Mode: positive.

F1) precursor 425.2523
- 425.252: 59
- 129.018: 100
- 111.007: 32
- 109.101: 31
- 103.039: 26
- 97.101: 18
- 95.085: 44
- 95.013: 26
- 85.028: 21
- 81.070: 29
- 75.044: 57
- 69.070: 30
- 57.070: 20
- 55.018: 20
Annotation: Tentative composition C23H37O7+. RT 6.8 min.
Fragment ions: m/z 425.252 C23H37O7+ (precursor) | m/z 129.018 C5H5O4+ | m/z 111.007 C5H3O3+ | m/z 109.101 C8H13+ | m/z 103.039 C4H7O3+ | m/z 97.101 C7H13+ | m/z 95.085 C7H11+ | m/z 95.013 C5H3O2+ | m/z 85.028 C4H5O2+ | m/z 81.070 C6H9+ | m/z 75.044 C3H7O2+ | m/z 69.070 C5H9+ | m/z 57.070 C4H9+ | m/z 55.018 C3H3O+

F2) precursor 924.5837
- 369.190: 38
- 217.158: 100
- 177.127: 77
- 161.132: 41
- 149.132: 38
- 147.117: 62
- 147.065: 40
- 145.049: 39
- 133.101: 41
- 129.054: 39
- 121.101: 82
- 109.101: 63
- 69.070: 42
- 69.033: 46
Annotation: Low-mass fragments fit 161.132 C12H17+, 149.132 C11H17+, 147.117 C11H15+, 147.065 C6H11O4+, 145.049 C6H9O4+, 133.101 C10H13+, 129.054 C6H9O3+, 109.101 C8H13+, 69.070 C5H9+, 69.033 C4H5O+. RT 6.8 min.

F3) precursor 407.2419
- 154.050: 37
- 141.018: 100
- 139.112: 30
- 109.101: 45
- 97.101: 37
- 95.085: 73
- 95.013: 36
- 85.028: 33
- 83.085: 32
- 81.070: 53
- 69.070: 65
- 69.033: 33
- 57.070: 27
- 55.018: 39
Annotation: Tentative composition C23H35O6+. This ion alone may not settle the call. RT 6.9 min.
Fragment ions: m/z 141.018 C6H5O4+ | m/z 139.112 C9H15O+ | m/z 109.101 C8H13+ | m/z 97.101 C7H13+ | m/z 95.085 C7H11+ | m/z 95.013 C5H3O2+ | m/z 85.028 C4H5O2+ | m/z 83.085 C6H11+ | m/z 81.070 C6H9+ | m/z 69.070 C5H9+ | m/z 69.033 C4H5O+ | m/z 57.070 C4H9+ | m/z 55.018 C3H3O+

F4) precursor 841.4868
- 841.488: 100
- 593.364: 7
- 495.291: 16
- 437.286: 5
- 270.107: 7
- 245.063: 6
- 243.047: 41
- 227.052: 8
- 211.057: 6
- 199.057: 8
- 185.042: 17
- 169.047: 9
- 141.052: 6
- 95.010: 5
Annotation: [M+Na]+ of C42H74O15; probably Roselipin 2B, CCC(C)CC(C)CC(C)C(OC1OC(COC(C)=O)C(O)C(O)C1O)C(C)C=C(C)C(O)C(C)C=C(C)C(O)C(C)C=C(C)C(=O)OCC(O)C(O)C(O)CO or a near isomer. RT 6.9 min.
Ranked candidates for C42H74O15 [M+Na]+: Roselipin 2B, CCC(C)CC(C)CC(C)C(OC1OC(COC(C)=O)C(O)C(O)C1O)C(C)C=C(C)C(O)C(C)C=C(C)C(O)C(C)C=C(C)C(=O)OCC(O)C(O)C(O)CO: 0.73 | other: 0.27
Fragment ions: m/z 841.488 C42H74NaO15+ (precursor) | m/z 593.364 C31H54NaO9+ | m/z 495.291 C25H44NaO8+ | m/z 437.286 C23H42NaO6+ | m/z 245.063 C8H14NaO7+ | m/z 243.047 C8H12NaO7+ | m/z 227.052 C8H12NaO6+ | m/z 211.057 C8H12NaO5+ | m/z 199.057 C7H12NaO5+ | m/z 185.042 C6H10NaO5+ | m/z 169.047 C6H10NaO4+ | m/z 141.052 C5H10NaO3+ | m/z 95.010 C3H4NaO2+

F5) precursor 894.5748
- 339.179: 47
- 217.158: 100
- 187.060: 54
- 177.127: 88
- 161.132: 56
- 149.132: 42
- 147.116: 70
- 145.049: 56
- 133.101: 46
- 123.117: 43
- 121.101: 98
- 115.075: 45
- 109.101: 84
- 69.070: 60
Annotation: Low-mass fragments fit 161.132 C12H17+, 149.132 C11H17+, 147.116 C11H15+, 145.049 C6H9O4+, 133.101 C10H13+, 123.117 C9H15+, 115.075 C6H11O2+, 109.101 C8H13+, 69.070 C5H9+. RT 6.9 min.

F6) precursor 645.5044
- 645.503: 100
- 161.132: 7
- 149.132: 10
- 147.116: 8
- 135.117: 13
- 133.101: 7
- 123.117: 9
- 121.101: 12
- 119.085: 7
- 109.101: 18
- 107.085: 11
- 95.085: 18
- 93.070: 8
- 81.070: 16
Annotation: Ranked ion formulas (unconfirmed): C35H69N2O8+ (score 0.15, explains 96%); C38H70NaO6+ (score 0.12, explains 96%). Low-mass fragments fit 161.132 C12H17+, 149.132 C11H17+, 147.116 C11H15+, 135.117 C10H15+, 133.101 C10H13+, 123.117 C9H15+, 119.085 C9H11+, 109.101 C8H13+, 107.085 C8H11+, 95.085 C7H11+, 93.070 C7H9+, 81.070 C6H9+. RT 6.9 min.

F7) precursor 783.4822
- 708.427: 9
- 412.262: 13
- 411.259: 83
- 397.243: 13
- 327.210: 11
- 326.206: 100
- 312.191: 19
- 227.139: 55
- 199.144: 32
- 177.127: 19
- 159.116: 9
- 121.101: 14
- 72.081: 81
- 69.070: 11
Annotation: Low-mass fragments fit 159.116 C12H15+, 72.081 C4H10N+, 69.070 C5H9+. RT 6.8 min.

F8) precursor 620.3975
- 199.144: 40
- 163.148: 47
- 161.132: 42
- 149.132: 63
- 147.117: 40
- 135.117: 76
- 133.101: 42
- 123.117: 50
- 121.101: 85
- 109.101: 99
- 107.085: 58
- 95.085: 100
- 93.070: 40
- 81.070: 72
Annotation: Ranked ion formulas (unconfirmed): C31H58NO11+ (score 0.29, explains 96%). Low-mass fragments fit 163.148 C12H19+, 161.132 C12H17+, 149.132 C11H17+, 147.117 C11H15+, 135.117 C10H15+, 133.101 C10H13+, 123.117 C9H15+, 109.101 C8H13+, 107.085 C8H11+, 95.085 C7H11+, 93.070 C7H9+, 81.070 C6H9+. RT 6.9 min.

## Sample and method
Organism: Alternaria
Mass spectrometer: Q Exactive
Time: 3 weeks
Material: fungal culture extract
Extract: ethyl acetate
Method: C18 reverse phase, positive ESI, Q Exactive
Data set: Chemical and Genetic Fungal Diversity
Tags: LCMS, ALTERNARIA
